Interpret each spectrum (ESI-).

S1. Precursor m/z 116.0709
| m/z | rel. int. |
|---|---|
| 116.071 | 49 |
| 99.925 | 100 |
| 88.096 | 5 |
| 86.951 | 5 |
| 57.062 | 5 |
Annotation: The ion is C5H10NO2-. A better scan would help confirm this. The spectrum may be mixed. Retention 224 s. Energy setting: 57.

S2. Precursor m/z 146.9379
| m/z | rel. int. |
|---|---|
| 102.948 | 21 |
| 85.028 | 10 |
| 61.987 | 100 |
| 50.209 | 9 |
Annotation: Likely inorganic or metal-containing ion. Confidence 0.80. The spectrum may be mixed. Retention 224 s. Energy setting: 57.

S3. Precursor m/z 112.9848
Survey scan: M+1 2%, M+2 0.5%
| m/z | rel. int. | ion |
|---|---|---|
| 112.985 | 4 | precursor |
| 68.995 | 100 | CF3- loss of CO2 |
Annotation: [M-H]- of C2HF3O2, probably Trifluoroacetic acid, O=C(O)C(F)(F)F. Likely class: Carboxylic acids and derivatives. A better scan would help confirm this. Confidence 0.77. Retention 225 s. Energy setting: 57.
Candidates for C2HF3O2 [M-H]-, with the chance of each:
  Trifluoroacetic acid, O=C(O)C(F)(F)F 77%
  not listed 23%

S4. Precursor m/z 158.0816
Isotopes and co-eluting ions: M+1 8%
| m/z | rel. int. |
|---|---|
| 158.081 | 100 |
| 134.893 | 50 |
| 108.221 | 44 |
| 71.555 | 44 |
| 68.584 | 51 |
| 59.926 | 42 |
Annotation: Best ion formula, uncertain: C7H12NO3-. A better scan would help confirm this. Some main peaks are unassigned, so the spectrum may be mixed. Retention 226 s. Energy setting: 57.

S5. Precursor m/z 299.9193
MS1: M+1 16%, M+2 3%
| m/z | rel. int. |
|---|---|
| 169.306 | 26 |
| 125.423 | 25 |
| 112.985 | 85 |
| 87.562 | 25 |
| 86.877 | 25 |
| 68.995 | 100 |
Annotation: Likely inorganic or metal-containing ion. A better scan would help confirm this. Confidence 0.78. Retention 227 s. Energy setting: 57.

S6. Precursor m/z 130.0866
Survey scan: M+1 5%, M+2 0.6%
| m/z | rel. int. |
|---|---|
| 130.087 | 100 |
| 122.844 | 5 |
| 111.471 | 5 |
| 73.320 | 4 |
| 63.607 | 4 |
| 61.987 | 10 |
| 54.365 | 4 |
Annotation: Best ion formula, uncertain: C6H12NO2-. A better scan would help confirm this. Retention 227 s. Energy setting: 57.

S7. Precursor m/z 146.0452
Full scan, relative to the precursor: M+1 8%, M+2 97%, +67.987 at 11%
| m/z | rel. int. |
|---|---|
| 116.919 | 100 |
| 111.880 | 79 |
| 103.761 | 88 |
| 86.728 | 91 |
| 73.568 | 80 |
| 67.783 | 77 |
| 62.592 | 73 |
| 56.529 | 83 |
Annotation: The ion is C5H8NO4-. A better scan would help confirm this. Some main peaks are unassigned, so the spectrum may be mixed. Retention 227 s. Energy setting: 57.

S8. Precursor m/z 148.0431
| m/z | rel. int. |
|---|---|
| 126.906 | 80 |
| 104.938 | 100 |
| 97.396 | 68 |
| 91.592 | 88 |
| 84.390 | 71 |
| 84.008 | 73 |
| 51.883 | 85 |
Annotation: Best ion formula, uncertain: C5H10NO2S-. Some main peaks are unassigned, so the spectrum may be mixed. Retention 227 s. Energy setting: 57.

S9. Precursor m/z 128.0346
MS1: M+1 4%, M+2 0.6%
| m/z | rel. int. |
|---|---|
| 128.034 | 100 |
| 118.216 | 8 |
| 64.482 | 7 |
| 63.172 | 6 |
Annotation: Best ion formula, uncertain: C5H6NO3-. A better scan would help confirm this. Retention 228 s. Energy setting: 57.

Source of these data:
Instrument: Thermo Q Exactive HF hybrid Orbitrap
Sample metadata: dose: 20 µM; run type: medium control; medium: Brain Heart Infusion; treatment: Alprazolam; material: bacterial growth medium; sample source: bacterial growth media
Study: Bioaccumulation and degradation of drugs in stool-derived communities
